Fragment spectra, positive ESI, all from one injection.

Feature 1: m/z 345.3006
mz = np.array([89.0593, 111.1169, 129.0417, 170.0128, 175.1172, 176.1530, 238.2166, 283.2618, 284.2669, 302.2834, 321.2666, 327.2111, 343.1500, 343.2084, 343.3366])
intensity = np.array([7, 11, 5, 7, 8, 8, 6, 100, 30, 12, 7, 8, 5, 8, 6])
ann = ["", "C8H15+", "", "", "", "", "", "C18H35O2+ (loss of C2H6O2)", "", "", "", "", "", "", ""]
ID: [M+H]+ of C20H40O4; a weak lead is 2-(2-hydroxyethoxy)ethyl hexadecanoate, CCCCCCCCCCCCCCCC(=O)OCCOCCO or something close to it. Class: Fatty Acyls. A better scan would help confirm this. Confidence 0.62. Retention time: 7.7 min.
Ranked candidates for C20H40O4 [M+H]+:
- 0.62 2-(2-hydroxyethoxy)ethyl hexadecanoate, CCCCCCCCCCCCCCCC(=O)OCCOCCO
- 0.38 other

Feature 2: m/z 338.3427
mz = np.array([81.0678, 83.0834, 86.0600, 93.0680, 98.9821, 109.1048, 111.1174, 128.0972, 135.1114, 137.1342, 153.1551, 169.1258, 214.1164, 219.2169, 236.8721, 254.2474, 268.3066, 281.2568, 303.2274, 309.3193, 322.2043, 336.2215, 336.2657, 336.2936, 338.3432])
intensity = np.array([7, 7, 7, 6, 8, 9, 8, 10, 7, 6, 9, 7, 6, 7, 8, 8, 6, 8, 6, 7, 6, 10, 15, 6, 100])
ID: Ion formula C22H44NO+; adduct and structure open. A better scan would help confirm this. Retention time: 7.7 min.

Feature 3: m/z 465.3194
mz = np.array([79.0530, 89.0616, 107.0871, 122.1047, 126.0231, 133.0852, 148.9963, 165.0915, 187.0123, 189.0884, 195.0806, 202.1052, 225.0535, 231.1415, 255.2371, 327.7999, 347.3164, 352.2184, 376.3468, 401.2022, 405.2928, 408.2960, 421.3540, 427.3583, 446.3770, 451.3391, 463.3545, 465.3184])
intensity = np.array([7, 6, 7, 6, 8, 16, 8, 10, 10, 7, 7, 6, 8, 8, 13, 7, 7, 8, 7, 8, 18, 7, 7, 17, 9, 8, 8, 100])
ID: Tentative composition C27H45O6+. A better scan would help confirm this. Retention time: 7.7 min.

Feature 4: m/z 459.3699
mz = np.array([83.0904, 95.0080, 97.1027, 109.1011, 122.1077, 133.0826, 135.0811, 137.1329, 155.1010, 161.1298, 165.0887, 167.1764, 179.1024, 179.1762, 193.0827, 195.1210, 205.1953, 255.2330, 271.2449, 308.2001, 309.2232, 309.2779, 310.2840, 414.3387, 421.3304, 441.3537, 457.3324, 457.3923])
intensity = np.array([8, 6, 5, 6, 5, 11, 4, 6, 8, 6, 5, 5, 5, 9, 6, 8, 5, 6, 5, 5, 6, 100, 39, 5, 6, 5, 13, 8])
ann = ["", "", "", "C8H13+", "", "", "C9H11O+", "C10H17+", "", "", "", "", "", "", "", "", "C15H25+", "C16H31O2+", "", "", "", "C20H37O2+ (loss of C6H14O4)", "", "", "", "", "", ""]
ID: Likely formula C26H50O6 ([M+H]+, ion C26H51O6+). A better scan would help confirm this. Confidence 0.77. Retention time: 7.7 min.

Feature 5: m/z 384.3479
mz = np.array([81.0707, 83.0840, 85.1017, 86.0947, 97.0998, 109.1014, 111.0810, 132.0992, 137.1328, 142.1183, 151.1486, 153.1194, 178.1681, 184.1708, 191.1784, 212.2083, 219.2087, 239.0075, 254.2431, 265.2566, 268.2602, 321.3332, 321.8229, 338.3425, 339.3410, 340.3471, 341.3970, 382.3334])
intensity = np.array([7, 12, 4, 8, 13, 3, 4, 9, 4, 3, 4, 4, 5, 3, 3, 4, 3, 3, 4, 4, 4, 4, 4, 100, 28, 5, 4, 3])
ann = ["C6H9+", "", "", "", "", "", "C7H11O+", "", "C10H17+", "", "C11H19+", "", "", "", "", "", "", "", "", "", "", "", "", "C22H44NO+ (loss of CH2O2)", "", "", "", ""]
ID: Likely formula C23H45NO3 ([M+H]+, ion C23H46NO3+). Confidence 0.83. Retention time: 7.7 min.

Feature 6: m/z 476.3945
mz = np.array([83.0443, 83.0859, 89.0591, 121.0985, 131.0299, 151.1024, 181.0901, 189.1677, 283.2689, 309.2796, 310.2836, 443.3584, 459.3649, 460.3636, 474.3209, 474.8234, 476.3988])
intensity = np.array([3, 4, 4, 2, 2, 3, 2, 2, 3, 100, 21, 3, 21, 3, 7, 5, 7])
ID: Ion formula C26H54NO6+; adduct and structure open. Some main peaks are unassigned, so the spectrum may be mixed. Retention time: 7.7 min.

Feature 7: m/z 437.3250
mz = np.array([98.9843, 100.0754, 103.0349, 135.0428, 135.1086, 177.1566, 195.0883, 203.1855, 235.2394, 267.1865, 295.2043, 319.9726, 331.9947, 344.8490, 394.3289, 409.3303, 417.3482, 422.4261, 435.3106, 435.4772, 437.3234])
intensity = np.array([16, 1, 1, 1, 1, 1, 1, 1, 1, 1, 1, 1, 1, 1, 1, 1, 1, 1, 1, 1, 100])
ann = ["", "", "", "", "", "", "", "", "", "", "", "", "", "", "", "C23H46NaO4+ (loss of CO)", "", "", "", "", "C24H46NaO5+ precursor"]
ID: Tentative composition C24H46NaO5+. Another ion of the same compound would help confirm this. Confidence 0.56. Retention time: 7.7 min.

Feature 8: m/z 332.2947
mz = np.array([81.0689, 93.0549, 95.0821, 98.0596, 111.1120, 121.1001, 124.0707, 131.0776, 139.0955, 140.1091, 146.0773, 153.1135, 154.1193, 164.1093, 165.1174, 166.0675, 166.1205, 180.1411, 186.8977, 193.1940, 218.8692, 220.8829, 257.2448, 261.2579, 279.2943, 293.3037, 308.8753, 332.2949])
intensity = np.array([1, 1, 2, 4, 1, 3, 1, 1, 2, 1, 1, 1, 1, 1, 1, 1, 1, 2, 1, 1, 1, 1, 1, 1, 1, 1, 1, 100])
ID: Tentative composition C22H38NO+. Retention time: 7.8 min.

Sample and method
Organism or sample type: Homo sapiens
Instrument: maXis impact HD
Run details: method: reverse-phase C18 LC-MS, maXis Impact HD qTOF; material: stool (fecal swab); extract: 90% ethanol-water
Data set: American Gut Phase 1 - Metabolomics
Repository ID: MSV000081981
